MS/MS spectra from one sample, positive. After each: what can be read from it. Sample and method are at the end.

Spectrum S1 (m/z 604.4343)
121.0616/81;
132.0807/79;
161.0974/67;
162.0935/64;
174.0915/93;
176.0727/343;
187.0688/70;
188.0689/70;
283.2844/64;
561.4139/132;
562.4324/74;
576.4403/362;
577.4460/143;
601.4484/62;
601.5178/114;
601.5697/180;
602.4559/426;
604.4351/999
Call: Neutral losses: CO to 576.4403. Low-mass fragments fit 132.0807 C9H10N+. No formula scored well. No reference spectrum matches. RT 14.4 min.

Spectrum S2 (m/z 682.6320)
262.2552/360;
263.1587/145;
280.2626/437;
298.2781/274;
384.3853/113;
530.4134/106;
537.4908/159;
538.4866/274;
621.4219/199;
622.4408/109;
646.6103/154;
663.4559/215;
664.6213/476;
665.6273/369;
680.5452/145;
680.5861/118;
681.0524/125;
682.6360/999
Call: C42H84NO5+; most likely C42H83NO5 as [M+H]+. No structure assigned. RT 14.5 min.

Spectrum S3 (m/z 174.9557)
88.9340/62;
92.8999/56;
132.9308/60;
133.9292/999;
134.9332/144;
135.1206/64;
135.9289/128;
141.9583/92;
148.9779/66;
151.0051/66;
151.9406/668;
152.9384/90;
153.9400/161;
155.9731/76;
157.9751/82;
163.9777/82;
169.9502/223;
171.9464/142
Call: Likely inorganic or metal-containing ion. Confidence 0.65. RT 14.8 min.

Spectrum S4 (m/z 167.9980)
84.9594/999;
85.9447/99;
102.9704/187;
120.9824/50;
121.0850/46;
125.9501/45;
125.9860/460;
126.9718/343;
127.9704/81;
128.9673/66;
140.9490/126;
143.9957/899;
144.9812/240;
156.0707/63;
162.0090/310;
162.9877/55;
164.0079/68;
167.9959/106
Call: Likely inorganic or metal-containing ion. Confidence 0.80. RT 14.8 min.

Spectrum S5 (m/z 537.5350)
254.2457/34;
281.2957/196 C18H37N2+;
282.2790/961 C18H36NO+;
283.2827/197;
299.3048/264 C18H39N2O+;
310.3118/30;
537.5353/999 precursor
Call: Tentatively N-[2-(hexadecanoylamino)ethyl]hexadecanamide, CCCCCCCCCCCCCCCC(=O)NCCNC(=O)CCCCCCCCCCCCCCC or a related isomer (C34H68N2O2, [M+H]+). Confidence 0.51. RT 14.4 min.
Structure candidates for C34H68N2O2 [M+H]+, most likely first: N-[2-(hexadecanoylamino)ethyl]hexadecanamide, CCCCCCCCCCCCCCCC(=O)NCCNC(=O)CCCCCCCCCCCCCCC 0.40; none of these 0.60

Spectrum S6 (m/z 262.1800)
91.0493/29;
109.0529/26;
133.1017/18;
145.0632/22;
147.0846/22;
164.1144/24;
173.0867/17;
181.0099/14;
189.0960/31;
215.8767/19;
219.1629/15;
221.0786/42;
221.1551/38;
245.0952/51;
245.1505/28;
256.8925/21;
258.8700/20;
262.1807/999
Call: Tentative composition C16H24NO2+. RT 14.3 min.

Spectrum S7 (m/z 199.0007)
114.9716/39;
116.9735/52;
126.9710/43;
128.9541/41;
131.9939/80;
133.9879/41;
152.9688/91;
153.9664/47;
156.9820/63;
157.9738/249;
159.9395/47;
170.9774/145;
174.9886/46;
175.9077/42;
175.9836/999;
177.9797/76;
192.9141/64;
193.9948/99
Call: Likely inorganic or metal-containing ion. Confidence 0.65. RT 14.8 min.

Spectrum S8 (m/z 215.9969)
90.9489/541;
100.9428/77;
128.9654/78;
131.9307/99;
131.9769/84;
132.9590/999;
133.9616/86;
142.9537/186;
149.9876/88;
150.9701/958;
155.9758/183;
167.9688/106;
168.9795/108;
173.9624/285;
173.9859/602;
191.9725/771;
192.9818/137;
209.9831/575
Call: Likely inorganic or metal-containing ion. Confidence 0.80. RT 15.0 min.

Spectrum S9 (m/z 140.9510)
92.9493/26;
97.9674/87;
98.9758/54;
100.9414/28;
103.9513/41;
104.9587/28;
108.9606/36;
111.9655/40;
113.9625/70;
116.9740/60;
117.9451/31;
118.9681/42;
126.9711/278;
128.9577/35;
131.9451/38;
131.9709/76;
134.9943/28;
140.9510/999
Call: Likely inorganic or metal-containing ion. Confidence 0.80. RT 14.8 min.

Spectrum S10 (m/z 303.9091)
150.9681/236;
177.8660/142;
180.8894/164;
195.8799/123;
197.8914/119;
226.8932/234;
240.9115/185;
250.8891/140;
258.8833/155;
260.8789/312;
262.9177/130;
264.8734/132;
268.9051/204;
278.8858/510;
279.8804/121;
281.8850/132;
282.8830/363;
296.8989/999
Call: Likely inorganic or metal-containing ion. Confidence 0.65. RT 15.0 min.

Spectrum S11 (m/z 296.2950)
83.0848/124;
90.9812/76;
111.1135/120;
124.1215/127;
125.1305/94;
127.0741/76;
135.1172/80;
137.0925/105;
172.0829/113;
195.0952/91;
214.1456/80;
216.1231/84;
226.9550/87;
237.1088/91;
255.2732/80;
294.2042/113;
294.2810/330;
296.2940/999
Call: Low-mass fragments fit 83.0848 C6H11+. No formula scored well. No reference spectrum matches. RT 14.5 min.

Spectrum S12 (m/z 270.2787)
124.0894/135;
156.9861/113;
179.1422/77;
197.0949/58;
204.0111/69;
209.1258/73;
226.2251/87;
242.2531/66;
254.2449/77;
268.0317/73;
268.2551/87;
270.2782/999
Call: Tentative composition C17H36NO+. A better scan would help confirm this. RT 14.4 min.

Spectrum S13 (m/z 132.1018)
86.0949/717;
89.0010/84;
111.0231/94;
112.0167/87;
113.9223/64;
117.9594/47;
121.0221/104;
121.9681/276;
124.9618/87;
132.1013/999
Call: The ion is C6H14NO2+. A better scan would help confirm this. RT 14.3 min.

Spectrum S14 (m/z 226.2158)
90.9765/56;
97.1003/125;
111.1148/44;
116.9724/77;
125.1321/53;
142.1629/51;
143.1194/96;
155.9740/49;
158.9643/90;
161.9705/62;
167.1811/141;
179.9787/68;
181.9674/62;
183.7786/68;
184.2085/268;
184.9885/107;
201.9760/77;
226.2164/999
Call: Tentative composition C14H28NO+. A better scan would help confirm this. RT 14.7 min.

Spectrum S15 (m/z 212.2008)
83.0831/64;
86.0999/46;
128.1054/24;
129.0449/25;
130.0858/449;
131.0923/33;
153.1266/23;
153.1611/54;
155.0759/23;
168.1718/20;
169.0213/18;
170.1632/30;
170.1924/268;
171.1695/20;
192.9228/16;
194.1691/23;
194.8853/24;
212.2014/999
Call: Tentative composition C13H26NO+. RT 14.7 min.

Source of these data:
Organism: Mus musculus
Mass spectrometer: Bruker impact HD (Q-TOF)
Preparation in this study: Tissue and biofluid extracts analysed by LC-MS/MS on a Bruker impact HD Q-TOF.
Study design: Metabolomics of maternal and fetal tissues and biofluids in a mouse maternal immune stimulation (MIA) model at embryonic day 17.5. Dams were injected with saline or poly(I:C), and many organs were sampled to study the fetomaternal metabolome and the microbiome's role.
Time: embryonic day 17.5
Project: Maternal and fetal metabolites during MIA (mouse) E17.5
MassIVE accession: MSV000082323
